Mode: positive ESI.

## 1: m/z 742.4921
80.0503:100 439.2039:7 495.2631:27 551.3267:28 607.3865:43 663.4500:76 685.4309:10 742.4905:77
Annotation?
By mass alone: 80.0503 C5H6N+. Candidate ion formulas, none certain: C40H72NO9S+ 0.26. RT = 653 s

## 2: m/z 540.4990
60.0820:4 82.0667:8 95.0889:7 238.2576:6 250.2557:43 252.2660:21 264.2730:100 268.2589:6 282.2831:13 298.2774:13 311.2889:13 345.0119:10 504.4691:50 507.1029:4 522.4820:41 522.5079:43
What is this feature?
Ion formula probably C33H66NO4+. Some main peaks are unassigned, so the spectrum may be mixed. RT = 642 s

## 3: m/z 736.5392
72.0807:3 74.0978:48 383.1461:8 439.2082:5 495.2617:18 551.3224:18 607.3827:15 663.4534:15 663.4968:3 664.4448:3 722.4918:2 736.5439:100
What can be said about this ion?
By mass alone: 74.0978 C4H12N+, 72.0807 C4H10N+. RT = 651 s

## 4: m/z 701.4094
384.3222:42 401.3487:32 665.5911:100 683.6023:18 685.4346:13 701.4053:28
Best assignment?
Ion formula probably C42H63KO4P+. Another ion of the same compound would help confirm this. Some main peaks are unassigned, so the spectrum may be mixed. RT = 652 s

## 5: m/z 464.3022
74.0972:8 107.0479:30[C7H7O+] 119.0844:35[C9H11+] 133.0646:92[C9H9O+] 147.0799:100[C10H11O+] 149.0215:12 163.0778:29 165.0965:45 181.0862:71[C10H13O3+] 223.1248:10 237.1483:5[C14H21O3+] 343.0078:24 431.0834:33 464.3079:38
What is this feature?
Ion formula probably C26H42NO6+. (p = 0.81). RT = 640 s

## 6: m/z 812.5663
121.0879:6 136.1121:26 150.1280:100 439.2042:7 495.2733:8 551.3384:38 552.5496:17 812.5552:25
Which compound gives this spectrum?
By mass alone: 150.1280 C10H16N+, 136.1121 C9H14N+. RT = 653 s

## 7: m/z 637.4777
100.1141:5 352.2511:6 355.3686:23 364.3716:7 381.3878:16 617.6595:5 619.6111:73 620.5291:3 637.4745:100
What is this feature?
Ion formula C39H66NaO5+; adduct and structure open. Another ion of the same compound would help confirm this. RT = 642 s

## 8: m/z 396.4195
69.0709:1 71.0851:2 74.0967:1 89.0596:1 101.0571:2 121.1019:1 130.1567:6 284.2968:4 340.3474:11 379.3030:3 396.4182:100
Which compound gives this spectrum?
Ion formula probably C26H54NO+. RT = 649 s

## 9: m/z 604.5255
87.0473:8 121.0689:5 163.0758:14[C10H11O2+] 177.1262:86[C12H17O+] 207.1035:79[C12H15O3+] 219.1344:20 255.2335:21[C16H31O2+] 263.1664:100 264.1651:7 269.2455:19[C17H33O2+] 334.2530:8 475.2148:6 475.2364:6 475.2564:9 531.2904:26 586.4370:26 586.5020:17
Best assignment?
Ion formula probably C38H70NO4+. (p = 0.58). RT = 647 s

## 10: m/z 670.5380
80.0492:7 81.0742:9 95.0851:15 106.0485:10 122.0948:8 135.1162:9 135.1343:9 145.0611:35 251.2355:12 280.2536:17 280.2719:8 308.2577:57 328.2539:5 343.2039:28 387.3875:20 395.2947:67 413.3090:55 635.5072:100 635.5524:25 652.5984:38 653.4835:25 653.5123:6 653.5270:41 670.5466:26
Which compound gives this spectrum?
Ion formula probably C37H72N3O7+. RT = 643 s

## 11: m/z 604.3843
87.0458:13 163.0770:20[C10H11O2+] 177.1266:100[C12H17O+] 207.1000:70[C12H15O3+] 263.1654:98[C16H23O3+] 276.2275:36 313.1620:7[C16H25O6+] 318.2793:16[C21H36NO+] 352.2524:10 475.2430:32 531.2908:9[C30H43O8+] 586.4484:10 586.4803:10
Identity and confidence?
Likely Cc1cc(CCC(=O)OCCOCCOCCOC(=O)CCc2cc(C)c(O)c(C(C)(C)C)c2)cc(C(C)(C)C)c1O or a close isomer (C34H50O8, [M+NH4]+). (p = 0.80). RT = 638 s.
Ranked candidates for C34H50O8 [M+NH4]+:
  Cc1cc(CCC(=O)OCCOCCOCCOC(=O)CCc2cc(C)c(O)c(C(C)(C)C)c2)cc(C(C)(C)C)c1O, p=0.36
  CCCCc1cc(CCC(=O)OCCOCCOCCOC(=O)CCc2cc(C)c(O)c(CCCC)c2)cc(C)c1O, p=0.05
  CCC(C)c1cc(CCC(=O)OCCOCCOCCOC(=O)CCc2cc(C)c(O)c(C(C)CC)c2)cc(C)c1O, p=0.03
  none of these, p=0.56

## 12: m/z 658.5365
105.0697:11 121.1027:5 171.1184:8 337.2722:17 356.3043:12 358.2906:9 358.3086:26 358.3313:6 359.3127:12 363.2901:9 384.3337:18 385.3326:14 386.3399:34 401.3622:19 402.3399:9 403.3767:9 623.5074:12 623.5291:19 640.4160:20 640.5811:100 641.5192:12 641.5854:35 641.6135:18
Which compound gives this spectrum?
Ion formula probably C41H72NO5+. This scan alone may not settle the call. RT = 647 s

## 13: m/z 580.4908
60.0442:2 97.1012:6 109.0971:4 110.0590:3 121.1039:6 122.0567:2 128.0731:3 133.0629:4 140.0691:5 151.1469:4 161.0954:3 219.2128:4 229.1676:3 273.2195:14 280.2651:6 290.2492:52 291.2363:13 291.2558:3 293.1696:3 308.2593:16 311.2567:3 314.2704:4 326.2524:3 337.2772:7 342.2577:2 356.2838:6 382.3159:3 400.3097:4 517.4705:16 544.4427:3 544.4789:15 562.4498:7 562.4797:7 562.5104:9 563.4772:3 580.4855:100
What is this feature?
Losses from the precursor: H2O to 562.4797. By mass alone: 97.1012 C7H13+. RT = 640 s

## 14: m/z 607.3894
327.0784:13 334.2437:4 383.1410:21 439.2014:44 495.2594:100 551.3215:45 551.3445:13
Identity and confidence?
C38H56O4P+; most likely C38H55O4P as [M+H]+. No structure assigned. RT = 652 s

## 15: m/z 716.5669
536.5034:100[C34H66NO3+] 554.5119:91[C34H68NO4+] 639.5750:8 663.5759:4 680.6169:4 681.6052:12 681.6404:7 685.6280:4 698.6119:4 699.6129:7 716.5772:9
What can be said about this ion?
C40H78NO9+; most likely C40H77NO9 as [M+H]+. No structure assigned. (p = 0.83). RT = 646 s

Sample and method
Source given for the study: unidentified soil organisms
Instrument: TripleTOF 5600
Material: soil
Method: positive mode, TripleTOF 5600
Data set: Nitrogen deposition soil samples
Tags: untargeted soil metabolomics
Accession: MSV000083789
